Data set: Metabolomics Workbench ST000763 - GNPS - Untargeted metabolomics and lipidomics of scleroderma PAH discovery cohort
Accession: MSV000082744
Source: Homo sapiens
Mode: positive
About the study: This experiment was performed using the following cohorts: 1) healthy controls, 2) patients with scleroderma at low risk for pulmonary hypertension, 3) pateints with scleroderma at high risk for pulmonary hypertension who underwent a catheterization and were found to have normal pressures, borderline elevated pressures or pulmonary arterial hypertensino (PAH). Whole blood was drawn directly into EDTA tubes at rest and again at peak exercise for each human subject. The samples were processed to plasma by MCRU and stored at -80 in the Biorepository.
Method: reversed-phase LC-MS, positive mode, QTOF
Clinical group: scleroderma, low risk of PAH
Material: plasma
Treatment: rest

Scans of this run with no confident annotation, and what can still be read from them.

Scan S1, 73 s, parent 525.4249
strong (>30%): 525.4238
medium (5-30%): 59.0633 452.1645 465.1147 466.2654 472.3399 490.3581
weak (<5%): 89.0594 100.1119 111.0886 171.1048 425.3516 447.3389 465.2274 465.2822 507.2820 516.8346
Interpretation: Small ions: 100.1119 C6H14N+, 89.0594 C4H9O2+.

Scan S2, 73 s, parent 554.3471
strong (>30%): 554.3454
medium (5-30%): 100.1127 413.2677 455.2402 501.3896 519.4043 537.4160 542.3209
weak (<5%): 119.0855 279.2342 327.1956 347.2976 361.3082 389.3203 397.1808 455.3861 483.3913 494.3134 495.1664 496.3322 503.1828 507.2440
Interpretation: Small ions: 119.0855 C9H11+, 100.1127 C6H14N+.

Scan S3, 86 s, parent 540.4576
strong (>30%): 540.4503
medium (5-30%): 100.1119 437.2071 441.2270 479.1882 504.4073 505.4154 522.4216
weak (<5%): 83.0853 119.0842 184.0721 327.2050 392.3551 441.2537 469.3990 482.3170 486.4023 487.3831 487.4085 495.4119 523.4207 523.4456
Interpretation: Small ions: 100.1119 C6H14N+, 83.0853 C6H11+.

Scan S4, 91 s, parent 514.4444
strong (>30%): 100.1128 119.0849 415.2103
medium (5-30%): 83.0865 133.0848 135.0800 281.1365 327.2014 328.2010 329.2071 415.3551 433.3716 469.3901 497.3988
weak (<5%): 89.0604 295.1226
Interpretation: Losses from the precursor: C2H7N to 469.3901. Small ions: 119.0849 C9H11+, 100.1128 C6H14N+, 83.0865 C6H11+.

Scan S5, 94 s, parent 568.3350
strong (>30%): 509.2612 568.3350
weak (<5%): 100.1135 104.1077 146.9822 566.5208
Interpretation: Likely formula C28H52NO7P ([M+Na]+, ion C28H52NNaO7P+). Likely class: Glycerophospholipids. Confidence 0.90.
Fragment ions: 104.1077 = C5H14NO+; 146.9822 = C2H5NaO4P+; 509.2612 = C25H43NaO7P+ (loss of C3H9N); 568.3350 = C28H52NNaO7P+ precursor

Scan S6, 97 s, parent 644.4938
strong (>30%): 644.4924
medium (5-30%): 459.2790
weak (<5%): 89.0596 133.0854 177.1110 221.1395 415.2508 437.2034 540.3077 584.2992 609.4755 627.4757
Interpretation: Tentatively CCCCCCCCCCCCOCCOCCOCCOCCOCCOCCOCCOCCOCCOCCO or a related isomer (C32H66O11, [M+NH4]+). Confidence 0.50.
Fragment ions: 89.0596 = C4H9O2+; 133.0854 = C6H13O3+; 177.1110 = C8H17O4+; 221.1395 = C10H21O5+; 459.2790 = C20H43O11+ (loss of C12H27N); 644.4924 = C32H70NO11+ precursor
Structure candidates for C32H66O11 [M+NH4]+, most likely first: CCCCCCCCCCCCOCCOCCOCCOCCOCCOCCOCCOCCOCCOCCO, p=0.19; CCCCCCCCCCC(C)OCCOCCOCCOCCOCCOCCOCCOCCOCCOCCO (in silico), p=0.03; not listed, p=0.78

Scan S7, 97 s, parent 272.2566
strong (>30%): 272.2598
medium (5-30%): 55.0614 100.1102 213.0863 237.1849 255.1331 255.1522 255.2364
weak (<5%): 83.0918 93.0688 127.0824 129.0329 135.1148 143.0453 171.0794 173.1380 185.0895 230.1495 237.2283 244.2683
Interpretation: Composition C16H34NO2+; not identified further. A better scan would help confirm this.

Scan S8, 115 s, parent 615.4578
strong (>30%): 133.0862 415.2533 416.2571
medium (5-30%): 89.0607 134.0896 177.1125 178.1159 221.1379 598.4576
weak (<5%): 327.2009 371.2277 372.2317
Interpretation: Composition C36H64NaO6+; not identified further. This ion alone may not settle the call.

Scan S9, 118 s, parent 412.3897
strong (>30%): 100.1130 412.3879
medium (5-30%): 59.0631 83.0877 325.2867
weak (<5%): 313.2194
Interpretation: Small ions: 100.1130 C6H14N+. Candidate ion formulas, none certain: C24H50N3O2+ 0.26.

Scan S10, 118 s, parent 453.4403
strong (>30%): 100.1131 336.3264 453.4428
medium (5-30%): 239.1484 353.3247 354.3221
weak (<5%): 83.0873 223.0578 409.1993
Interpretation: Small ions: 100.1131 C6H14N+. Candidate ion formulas, none certain: C28H57N2O2+ 0.32.

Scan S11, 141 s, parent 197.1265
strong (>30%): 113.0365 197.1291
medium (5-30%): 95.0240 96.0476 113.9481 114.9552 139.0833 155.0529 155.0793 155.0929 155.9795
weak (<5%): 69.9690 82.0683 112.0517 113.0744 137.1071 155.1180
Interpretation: Tentative composition C10H17N2O2+. A better scan would help confirm this.

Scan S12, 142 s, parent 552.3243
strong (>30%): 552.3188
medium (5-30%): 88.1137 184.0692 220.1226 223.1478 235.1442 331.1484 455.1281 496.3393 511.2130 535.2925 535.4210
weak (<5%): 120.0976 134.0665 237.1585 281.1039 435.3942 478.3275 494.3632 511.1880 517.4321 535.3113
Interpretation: Losses from the precursor: C2H2O3 to 478.3275.

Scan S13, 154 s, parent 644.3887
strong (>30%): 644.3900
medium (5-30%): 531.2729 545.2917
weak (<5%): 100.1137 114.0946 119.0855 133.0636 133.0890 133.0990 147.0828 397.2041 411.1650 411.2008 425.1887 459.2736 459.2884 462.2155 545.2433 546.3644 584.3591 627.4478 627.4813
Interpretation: Tentative composition C31H60NNaO9P+. This ion alone may not settle the call.

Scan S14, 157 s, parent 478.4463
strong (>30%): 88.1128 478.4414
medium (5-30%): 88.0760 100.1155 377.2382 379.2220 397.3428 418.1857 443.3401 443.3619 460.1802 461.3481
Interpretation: Small ions: 88.1128 C5H14N+, 88.0760 C4H10NO+.

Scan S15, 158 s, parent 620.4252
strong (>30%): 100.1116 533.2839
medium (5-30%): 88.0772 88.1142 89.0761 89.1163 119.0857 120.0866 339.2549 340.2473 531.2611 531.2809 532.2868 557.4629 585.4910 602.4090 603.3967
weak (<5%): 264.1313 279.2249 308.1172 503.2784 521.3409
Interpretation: Small ions: 119.0857 C9H11+, 100.1116 C6H14N+.

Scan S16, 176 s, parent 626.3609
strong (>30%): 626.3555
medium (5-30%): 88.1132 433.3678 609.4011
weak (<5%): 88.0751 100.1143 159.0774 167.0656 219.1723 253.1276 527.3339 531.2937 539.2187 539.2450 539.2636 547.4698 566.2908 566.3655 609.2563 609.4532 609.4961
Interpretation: Small ions: 88.1132 C5H14N+, 88.0751 C4H10NO+.

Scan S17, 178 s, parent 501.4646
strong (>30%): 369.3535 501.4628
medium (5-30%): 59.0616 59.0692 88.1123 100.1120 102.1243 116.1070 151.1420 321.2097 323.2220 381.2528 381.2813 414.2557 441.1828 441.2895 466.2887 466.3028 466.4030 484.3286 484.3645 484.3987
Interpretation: Tentative composition C34H61O2+.

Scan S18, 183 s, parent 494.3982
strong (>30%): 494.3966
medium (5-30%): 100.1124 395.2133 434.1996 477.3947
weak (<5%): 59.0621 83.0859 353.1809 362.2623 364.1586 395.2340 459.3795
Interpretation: Small ions: 100.1124 C6H14N+, 83.0859 C6H11+.

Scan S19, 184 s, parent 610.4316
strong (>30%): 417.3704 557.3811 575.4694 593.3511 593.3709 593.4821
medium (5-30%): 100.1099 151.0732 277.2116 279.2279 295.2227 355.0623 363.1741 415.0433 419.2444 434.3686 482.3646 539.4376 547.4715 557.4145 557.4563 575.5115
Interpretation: Composition C34H60NO8+; not identified further. A better scan would help confirm this.

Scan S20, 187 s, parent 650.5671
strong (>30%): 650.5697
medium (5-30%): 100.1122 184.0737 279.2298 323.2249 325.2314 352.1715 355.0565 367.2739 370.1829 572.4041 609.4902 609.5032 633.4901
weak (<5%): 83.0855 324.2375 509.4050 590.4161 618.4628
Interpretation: Small ions: 100.1122 C6H14N+, 83.0855 C6H11+.

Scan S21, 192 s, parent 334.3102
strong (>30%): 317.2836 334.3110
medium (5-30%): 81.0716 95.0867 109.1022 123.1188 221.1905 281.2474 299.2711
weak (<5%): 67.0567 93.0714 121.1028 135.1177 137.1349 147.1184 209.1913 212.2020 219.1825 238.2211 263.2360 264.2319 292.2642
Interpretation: Tentative composition C22H40NO+. A better scan would help confirm this. Confidence 0.88.
Fragment ions: 109.1022 = C8H13+; 135.1177 = C10H15+ (loss of C12H25NO); 209.1913 = C14H25O+ (loss of C8H15N); 212.2020 = C13H26NO+ (loss of C9H14); 221.1905 = C15H25O+ (loss of C7H15N); 263.2360 = C18H31O+ (loss of C4H9N); 264.2319 = C17H30NO+ (loss of C5H10); 292.2642 = C19H34NO+ (loss of C3H6); 317.2836 = C22H37O+ (loss of NH3); 334.3110 = C22H40NO+ precursor

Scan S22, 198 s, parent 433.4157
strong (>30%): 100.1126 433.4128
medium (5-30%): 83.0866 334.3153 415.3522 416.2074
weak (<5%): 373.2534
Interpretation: Small ions: 100.1126 C6H14N+, 83.0866 C6H11+. Candidate ion formulas, none certain: C28H53N2O+ 0.40.
